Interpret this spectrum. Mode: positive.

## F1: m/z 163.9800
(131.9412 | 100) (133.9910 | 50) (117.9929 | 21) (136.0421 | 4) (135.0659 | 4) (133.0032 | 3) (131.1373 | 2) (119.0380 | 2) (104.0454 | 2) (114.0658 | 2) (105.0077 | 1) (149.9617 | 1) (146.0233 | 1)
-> Likely inorganic or metal-containing ion. (p = 0.80). Retention time: 19.5 min.

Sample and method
Source: Homo sapiens
MS platform: LTQ Orbitrap Velos (Thermo Scientific)
This injection: material: maternal plasma
Data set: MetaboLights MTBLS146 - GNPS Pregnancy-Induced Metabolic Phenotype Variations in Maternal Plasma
